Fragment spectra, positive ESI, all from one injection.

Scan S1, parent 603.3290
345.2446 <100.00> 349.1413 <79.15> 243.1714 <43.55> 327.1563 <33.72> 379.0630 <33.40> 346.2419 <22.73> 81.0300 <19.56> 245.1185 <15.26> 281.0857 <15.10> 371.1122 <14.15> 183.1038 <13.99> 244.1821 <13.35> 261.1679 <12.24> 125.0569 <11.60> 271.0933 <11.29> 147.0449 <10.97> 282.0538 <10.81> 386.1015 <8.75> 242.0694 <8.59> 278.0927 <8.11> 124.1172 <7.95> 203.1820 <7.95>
Unknown. Retention 50 s.

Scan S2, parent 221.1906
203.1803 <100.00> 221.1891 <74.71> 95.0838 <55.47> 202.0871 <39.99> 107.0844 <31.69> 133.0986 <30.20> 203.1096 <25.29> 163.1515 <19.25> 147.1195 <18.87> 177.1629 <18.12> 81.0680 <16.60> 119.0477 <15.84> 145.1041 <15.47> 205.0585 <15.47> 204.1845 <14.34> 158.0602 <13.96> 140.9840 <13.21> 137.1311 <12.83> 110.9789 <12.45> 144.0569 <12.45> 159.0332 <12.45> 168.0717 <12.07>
Composition C15H25O+; not identified further. Much of the strong signal is not assigned to this ion. Retention 47 s.

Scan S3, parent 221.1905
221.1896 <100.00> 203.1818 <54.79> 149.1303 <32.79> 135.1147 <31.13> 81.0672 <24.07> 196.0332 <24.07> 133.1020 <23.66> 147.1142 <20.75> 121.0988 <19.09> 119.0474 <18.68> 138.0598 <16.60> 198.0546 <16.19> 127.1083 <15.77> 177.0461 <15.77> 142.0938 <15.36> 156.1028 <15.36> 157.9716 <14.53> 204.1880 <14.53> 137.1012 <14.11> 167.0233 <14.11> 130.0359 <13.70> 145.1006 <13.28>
Composition C15H25O+; not identified further. A better scan would help confirm this. Much of the strong signal is not assigned to this ion. Retention 50 s.

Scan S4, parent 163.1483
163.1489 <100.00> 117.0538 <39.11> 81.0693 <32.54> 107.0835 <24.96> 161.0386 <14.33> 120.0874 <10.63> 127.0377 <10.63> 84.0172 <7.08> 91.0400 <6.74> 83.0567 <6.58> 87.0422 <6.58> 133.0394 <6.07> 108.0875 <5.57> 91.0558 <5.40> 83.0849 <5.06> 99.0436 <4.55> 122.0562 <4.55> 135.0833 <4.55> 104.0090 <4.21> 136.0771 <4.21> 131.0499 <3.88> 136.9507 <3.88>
Best ion formula, uncertain: C12H19+. A better scan would help confirm this. Retention 44 s.

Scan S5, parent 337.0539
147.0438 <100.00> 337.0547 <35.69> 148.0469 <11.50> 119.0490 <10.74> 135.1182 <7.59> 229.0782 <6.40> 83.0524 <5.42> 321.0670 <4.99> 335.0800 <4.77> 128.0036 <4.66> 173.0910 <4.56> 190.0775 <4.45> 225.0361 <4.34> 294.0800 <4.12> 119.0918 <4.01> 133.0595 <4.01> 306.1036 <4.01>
Best ion formula, uncertain: C13H14NaO9+. This ion alone may not settle the call. Retention 44 s.
Peak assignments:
  m/z 119.0490 C8H7O+
  m/z 147.0438 C9H7O2+
  m/z 225.0361 C8H10NaO6+
  m/z 337.0547 C13H14NaO9+ (precursor)

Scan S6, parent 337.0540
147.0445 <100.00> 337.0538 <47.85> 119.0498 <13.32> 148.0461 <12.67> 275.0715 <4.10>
Formula candidates: C16H14FO5S+ 0.09. Retention 47 s.

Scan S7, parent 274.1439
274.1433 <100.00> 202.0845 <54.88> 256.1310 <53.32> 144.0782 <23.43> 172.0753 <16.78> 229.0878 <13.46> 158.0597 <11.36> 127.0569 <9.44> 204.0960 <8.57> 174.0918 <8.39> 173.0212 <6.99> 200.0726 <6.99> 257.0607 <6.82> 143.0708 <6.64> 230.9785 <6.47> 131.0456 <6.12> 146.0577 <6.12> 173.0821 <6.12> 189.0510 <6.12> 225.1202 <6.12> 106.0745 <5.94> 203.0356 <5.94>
Composition C16H20NO3+; not identified further. Retention 46 s.

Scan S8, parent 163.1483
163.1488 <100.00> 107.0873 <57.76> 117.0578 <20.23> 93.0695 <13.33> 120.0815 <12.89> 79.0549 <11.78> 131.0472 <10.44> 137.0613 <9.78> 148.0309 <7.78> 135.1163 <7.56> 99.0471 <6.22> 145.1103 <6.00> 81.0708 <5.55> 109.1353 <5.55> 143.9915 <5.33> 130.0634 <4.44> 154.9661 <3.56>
Mass differences fit C2H4 to 135.1163. By mass alone: 135.1163 C10H15+, 93.0695 C7H9+. Retention 43 s.

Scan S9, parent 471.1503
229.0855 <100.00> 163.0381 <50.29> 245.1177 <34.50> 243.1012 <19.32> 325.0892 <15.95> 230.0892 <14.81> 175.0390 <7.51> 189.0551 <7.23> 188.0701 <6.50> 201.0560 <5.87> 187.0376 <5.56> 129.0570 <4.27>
[M+H]+ of C21H26O12; a weak lead is CC1OC(OCC2OC(Oc3ccc4ccc(=O)oc4c3)C(O)C(O)C2O)C(O)C(O)C1O or something close to it. Retention 44 s.
Ranked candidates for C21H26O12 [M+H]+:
  CC1OC(OCC2OC(Oc3ccc4ccc(=O)oc4c3)C(O)C(O)C2O)C(O)C(O)C1O, p=0.51
  CC1OC(OC2C(Oc3ccc4ccc(=O)oc4c3)OC(CO)C(O)C2O)C(O)C(O)C1O, p=0.04
  none of these, p=0.45
Peak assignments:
  m/z 163.0381 C9H7O3+
  m/z 175.0390 C10H7O3+
  m/z 189.0551 C11H9O3+
  m/z 229.0855 C14H13O3+
  m/z 243.1012 C15H15O3+
  m/z 245.1177 C15H17O3+

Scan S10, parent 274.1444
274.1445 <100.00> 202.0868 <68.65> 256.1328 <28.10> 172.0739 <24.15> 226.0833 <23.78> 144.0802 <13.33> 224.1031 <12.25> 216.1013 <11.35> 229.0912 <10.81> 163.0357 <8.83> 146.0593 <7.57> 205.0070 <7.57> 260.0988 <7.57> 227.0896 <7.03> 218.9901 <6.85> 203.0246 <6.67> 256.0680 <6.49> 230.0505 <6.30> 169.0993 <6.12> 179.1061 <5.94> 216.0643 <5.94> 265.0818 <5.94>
Best ion formula, uncertain: C16H20NO3+. Retention 47 s.
Peak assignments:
  m/z 144.0802 C10H10N+
  m/z 146.0593 C9H8NO+
  m/z 179.1061 C11H15O2+
  m/z 202.0868 C12H12NO2+
  m/z 216.1013 C13H14NO2+
  m/z 256.1328 C16H18NO2+
  m/z 274.1445 C16H20NO3+ (precursor)

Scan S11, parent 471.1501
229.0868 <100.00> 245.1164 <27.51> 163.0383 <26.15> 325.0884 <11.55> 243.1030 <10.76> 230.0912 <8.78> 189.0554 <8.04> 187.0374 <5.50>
[M+H]+ of C21H26O12; a weak lead is CC1OC(OCC2OC(Oc3ccc4ccc(=O)oc4c3)C(O)C(O)C2O)C(O)C(O)C1O or something close to it. Retention 46 s.
Ranked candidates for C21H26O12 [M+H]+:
  CC1OC(OCC2OC(Oc3ccc4ccc(=O)oc4c3)C(O)C(O)C2O)C(O)C(O)C1O, p=0.51
  CC1OC(OC2C(Oc3ccc4ccc(=O)oc4c3)OC(CO)C(O)C2O)C(O)C(O)C1O, p=0.04
  none of these, p=0.45
Peak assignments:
  m/z 163.0383 C9H7O3+
  m/z 189.0554 C11H9O3+
  m/z 229.0868 C14H13O3+
  m/z 245.1164 C15H17O3+

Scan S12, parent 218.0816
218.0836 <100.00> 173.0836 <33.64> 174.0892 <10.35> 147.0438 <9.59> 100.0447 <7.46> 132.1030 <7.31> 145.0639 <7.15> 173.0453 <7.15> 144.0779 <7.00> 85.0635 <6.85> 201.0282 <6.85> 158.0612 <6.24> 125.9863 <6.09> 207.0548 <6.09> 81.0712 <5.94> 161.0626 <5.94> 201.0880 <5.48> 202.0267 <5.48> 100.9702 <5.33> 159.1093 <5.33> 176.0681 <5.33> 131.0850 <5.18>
Mass differences fit C2H4O2 to 158.0612. By mass alone: 131.0850 C10H11+. Retention 53 s.

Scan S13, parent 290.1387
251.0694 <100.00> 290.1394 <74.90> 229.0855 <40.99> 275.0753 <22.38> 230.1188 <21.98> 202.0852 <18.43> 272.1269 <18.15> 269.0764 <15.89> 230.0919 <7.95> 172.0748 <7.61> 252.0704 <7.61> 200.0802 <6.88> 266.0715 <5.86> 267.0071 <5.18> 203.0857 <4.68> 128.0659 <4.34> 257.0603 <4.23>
Best ion formula, uncertain: C16H20NO4+. A better scan would help confirm this. Retention 46 s.

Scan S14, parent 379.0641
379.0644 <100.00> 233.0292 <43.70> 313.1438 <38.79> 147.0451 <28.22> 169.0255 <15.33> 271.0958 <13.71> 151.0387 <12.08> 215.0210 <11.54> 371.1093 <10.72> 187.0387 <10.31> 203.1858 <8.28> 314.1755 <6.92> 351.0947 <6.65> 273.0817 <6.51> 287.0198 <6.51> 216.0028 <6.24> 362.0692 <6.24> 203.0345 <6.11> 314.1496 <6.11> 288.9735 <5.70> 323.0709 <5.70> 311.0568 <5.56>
Best ion formula, uncertain: C15H21Cl2N2O3S+. A better scan would help confirm this. Retention 43 s.

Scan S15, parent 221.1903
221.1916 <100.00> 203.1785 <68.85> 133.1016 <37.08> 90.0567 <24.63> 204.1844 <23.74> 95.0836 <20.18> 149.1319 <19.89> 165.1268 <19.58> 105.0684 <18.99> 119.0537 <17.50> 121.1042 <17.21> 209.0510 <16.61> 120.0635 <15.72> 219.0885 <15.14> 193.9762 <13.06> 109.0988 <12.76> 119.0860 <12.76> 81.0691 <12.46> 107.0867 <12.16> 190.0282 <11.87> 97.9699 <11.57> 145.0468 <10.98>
Mass differences fit H2O to 203.1785, C4H8 to 165.1268. By mass alone: 149.1319 C11H17+, 133.1016 C10H13+, 119.0860 C9H11+. Retention 51 s.

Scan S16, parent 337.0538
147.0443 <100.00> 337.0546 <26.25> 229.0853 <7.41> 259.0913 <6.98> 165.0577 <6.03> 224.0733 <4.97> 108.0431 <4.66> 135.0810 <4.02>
C13H14NaO9+; most likely C13H14O9 as [M+Na]+. No structure assigned. This ion alone may not settle the call. Retention 47 s.
Peak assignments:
  m/z 135.0810 C9H11O+
  m/z 147.0443 C9H7O2+
  m/z 337.0546 C13H14NaO9+ (precursor)

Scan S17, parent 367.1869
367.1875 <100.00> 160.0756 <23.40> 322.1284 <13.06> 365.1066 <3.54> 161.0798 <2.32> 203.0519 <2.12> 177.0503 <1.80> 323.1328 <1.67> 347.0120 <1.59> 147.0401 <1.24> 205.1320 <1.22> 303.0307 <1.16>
C18H27N2O6+; most likely C18H26N2O6 as [M+H]+. No structure assigned. A better scan would help confirm this. Retention 44 s.
Ranked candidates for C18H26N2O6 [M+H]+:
  CN(C)CCc1c[nH]c2ccc(OC3OC(CO)C(O)C(O)C3O)cc12, p=0.14
  COc1ccc2c(c1)c(CN(C)C)cn2C1OC(CO)C(O)C(O)C1O (in silico), p=0.03
  CN(C)CCc1c[nH]c2cccc(OC3(CO)OC(CO)C(O)C3O)c12, p=0.03
  none of these, p=0.80
Peak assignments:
  m/z 147.0401 C4H7N2O4+
  m/z 160.0756 C10H10NO+
  m/z 177.0503 C5H9N2O5+
  m/z 322.1284 C16H20NO6+
  m/z 367.1875 C18H27N2O6+ (precursor)

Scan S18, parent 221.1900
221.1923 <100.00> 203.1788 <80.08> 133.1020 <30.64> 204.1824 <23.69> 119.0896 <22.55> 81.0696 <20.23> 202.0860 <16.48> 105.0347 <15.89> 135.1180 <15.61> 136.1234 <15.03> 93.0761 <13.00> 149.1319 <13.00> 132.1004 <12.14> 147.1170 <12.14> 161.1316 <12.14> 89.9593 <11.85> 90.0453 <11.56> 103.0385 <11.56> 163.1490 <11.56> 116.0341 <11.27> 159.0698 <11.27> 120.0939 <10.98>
Mass differences fit H2O to 203.1788. By mass alone: 149.1319 C11H17+, 147.1170 C11H15+, 81.0696 C6H9+. Retention 49 s.

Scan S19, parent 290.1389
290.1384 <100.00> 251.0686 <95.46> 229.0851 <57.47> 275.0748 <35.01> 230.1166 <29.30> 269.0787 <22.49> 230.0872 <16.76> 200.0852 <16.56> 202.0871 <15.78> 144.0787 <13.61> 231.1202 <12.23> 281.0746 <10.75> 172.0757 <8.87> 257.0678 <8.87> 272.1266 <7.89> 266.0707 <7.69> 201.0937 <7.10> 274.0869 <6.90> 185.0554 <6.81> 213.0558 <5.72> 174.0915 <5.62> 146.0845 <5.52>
Best ion formula, uncertain: C16H20NO4+. A better scan would help confirm this. Retention 44 s.

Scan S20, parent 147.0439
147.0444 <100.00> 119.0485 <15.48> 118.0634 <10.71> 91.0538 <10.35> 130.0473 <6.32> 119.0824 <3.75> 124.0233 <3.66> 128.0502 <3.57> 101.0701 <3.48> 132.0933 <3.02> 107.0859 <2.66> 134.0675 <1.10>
Composition C9H7O2+; not identified further. A better scan would help confirm this. Retention 43 s.

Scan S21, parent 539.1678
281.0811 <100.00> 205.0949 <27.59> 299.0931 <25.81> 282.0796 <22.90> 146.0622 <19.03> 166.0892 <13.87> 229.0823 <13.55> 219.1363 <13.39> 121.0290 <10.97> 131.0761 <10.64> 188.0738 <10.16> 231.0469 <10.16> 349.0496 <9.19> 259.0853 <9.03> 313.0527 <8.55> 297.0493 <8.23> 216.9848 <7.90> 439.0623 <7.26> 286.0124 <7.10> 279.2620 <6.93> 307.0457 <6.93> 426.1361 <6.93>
Composition C30H28NaO8+; not identified further. Retention 48 s.

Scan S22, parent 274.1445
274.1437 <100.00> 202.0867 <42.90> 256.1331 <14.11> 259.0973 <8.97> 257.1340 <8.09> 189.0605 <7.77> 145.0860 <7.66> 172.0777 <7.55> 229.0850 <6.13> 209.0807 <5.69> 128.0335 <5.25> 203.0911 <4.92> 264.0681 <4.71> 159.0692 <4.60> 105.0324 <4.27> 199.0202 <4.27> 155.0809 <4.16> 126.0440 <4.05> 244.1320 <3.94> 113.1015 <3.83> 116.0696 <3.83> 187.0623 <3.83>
Best ion formula, uncertain: C16H20NO3+. Retention 44 s.
Ranked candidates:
  Edulinine, COc1c(CC(O)C(C)(C)O)c(=O)n(C)c2ccccc12 as [M+H-H2O]+, p=0.29
  Orijanone, COc1c(CC(=O)C(C)C)c(=O)n(C)c2ccccc12 as [M+H]+, p=0.03
  none of these, p=0.68
Peak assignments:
  m/z 116.0696 C5H10NO2+
  m/z 128.0335 C5H6NO3+
  m/z 145.0860 C7H13O3+
  m/z 202.0867 C12H12NO2+
  m/z 229.0850 C14H13O3+
  m/z 256.1331 C16H18NO2+
  m/z 274.1437 C16H20NO3+ (precursor)

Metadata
Sample origin: Citrus sinensis
Instrument: maXis 4G
Preparation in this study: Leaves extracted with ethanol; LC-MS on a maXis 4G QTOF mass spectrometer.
Material: leaf
Method: maXis 4G LC-MS
Extract: ethanol
Title: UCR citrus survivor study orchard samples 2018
